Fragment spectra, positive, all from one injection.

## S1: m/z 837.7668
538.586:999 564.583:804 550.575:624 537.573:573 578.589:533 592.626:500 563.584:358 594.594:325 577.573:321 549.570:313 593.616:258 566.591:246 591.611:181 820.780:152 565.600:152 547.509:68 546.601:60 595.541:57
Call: Tentative composition C51H101N2O6+. Another ion of the same compound would help confirm this. RT 1673 s.

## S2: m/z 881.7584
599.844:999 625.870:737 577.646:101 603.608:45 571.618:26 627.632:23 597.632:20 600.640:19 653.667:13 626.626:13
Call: The ion is C55H102NaO6+. A better scan would help confirm this. Some main peaks are unassigned, so the spectrum may be mixed. RT 1692 s.

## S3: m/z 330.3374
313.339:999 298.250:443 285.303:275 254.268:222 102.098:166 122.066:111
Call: Tentative composition C20H44NO2+. A better scan would help confirm this. Some main peaks are unassigned, so the spectrum may be mixed. RT 1711 s.

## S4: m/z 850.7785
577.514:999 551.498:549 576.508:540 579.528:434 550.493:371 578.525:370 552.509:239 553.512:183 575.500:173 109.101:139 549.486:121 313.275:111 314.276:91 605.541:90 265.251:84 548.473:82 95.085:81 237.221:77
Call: The ion is C53H102NO6+. The selected precursor is its M+2 isotope peak. RT 1678 s.

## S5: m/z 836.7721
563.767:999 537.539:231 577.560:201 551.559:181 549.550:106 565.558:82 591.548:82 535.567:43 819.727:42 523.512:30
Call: Tentative composition C52H102NO6+. A better scan would help confirm this. RT 1684 s.

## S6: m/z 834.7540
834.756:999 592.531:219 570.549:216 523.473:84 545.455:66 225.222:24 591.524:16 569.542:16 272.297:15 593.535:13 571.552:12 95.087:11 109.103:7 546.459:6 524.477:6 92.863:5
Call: Tentative composition C52H100NO6+. A better scan would help confirm this. Confidence 0.74. RT 1669 s.

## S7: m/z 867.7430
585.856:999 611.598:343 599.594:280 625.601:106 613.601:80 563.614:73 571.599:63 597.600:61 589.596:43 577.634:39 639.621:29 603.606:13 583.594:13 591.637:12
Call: The ion is C54H100NaO6+. A better scan would help confirm this. RT 1680 s.

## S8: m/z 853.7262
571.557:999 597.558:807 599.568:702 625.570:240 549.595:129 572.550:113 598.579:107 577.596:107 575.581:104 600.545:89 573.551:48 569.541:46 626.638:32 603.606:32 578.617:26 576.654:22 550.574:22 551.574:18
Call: The ion is C53H98NaO6+. A better scan would help confirm this. RT 1670 s.

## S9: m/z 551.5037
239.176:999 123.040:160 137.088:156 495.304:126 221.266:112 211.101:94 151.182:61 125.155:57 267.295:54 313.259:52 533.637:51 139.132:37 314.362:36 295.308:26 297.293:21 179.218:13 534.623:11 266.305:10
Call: The ion is C35H67O4+. A better scan would help confirm this. RT 1701 s.

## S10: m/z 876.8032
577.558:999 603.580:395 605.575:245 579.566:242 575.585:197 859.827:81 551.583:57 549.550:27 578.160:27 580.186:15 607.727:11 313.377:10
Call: Tentative composition C55H106NO6+. Confidence 0.50. RT 1708 s.

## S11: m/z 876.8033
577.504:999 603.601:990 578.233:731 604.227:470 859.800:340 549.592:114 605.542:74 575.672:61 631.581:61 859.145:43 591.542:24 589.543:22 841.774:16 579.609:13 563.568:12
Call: Tentative composition C55H106NO6+. RT 1690 s.

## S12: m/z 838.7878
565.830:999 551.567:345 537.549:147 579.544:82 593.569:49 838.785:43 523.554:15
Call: Tentative composition C52H104NO6+. Some main peaks are unassigned, so the spectrum may be mixed. RT 1706 s.

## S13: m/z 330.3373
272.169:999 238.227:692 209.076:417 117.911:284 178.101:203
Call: Tentative composition C20H44NO2+. Some main peaks are unassigned, so the spectrum may be mixed. RT 1684 s.

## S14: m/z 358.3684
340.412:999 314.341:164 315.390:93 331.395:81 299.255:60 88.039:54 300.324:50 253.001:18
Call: Tentative composition C22H48NO2+. RT 1675 s.

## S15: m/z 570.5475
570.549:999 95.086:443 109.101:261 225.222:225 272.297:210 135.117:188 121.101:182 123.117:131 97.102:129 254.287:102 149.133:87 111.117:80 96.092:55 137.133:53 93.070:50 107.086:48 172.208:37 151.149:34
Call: Fragments with one fitting formula: 135.117 C10H15+, 123.117 C9H15+, 121.101 C9H13+, 109.101 C8H13+, 95.086 C7H11+. Formula candidates: C35H72NO4+ 0.45. RT 1668 s.

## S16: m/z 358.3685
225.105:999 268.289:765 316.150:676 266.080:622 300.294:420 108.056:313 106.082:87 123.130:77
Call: Tentative composition C22H48NO2+. RT 1684 s.

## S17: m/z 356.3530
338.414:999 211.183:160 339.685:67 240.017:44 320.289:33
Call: Tentative composition C22H46NO2+. Some main peaks are unassigned, so the spectrum may be mixed. RT 1707 s.

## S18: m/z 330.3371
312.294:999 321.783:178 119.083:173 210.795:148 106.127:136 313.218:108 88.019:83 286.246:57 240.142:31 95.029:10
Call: Tentative composition C20H44NO2+. Some main peaks are unassigned, so the spectrum may be mixed. RT 1693 s.

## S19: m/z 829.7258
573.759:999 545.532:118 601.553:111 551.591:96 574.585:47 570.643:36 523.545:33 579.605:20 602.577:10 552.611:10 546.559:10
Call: The ion is C51H98NaO6+. A better scan would help confirm this. Some main peaks are unassigned, so the spectrum may be mixed. RT 1700 s.

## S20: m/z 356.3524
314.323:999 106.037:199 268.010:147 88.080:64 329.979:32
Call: Tentative composition C22H46NO2+. Some main peaks are unassigned, so the spectrum may be mixed. RT 1699 s.

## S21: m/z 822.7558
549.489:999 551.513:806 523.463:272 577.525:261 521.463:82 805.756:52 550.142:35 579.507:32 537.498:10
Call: The ion is C51H100NO6+. A better scan would help confirm this. RT 1674 s.

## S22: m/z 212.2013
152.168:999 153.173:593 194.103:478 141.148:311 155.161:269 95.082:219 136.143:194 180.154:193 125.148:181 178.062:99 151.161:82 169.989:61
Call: Tentative composition C13H26NO+. A better scan would help confirm this. Some main peaks are unassigned, so the spectrum may be mixed. RT 1676 s.

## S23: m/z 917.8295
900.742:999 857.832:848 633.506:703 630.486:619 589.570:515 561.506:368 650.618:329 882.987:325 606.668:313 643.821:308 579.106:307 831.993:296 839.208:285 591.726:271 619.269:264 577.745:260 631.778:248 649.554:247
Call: Tentative composition C57H109N2O6+. Another ion of the same compound would help confirm this. RT 1692 s.

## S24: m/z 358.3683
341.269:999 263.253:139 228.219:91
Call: Tentative composition C22H48NO2+. RT 1702 s.

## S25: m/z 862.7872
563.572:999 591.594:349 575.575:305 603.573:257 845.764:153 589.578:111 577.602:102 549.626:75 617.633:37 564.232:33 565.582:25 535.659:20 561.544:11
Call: Tentative composition C54H104NO6+. RT 1676 s.

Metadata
Organism or sample type: Homo sapiens
Instrument: LTQ Orbitrap Velos
Treatment: empty vector control (PLVX)
Strain: HEK293T
Material: cells
Time: 48 h
Title: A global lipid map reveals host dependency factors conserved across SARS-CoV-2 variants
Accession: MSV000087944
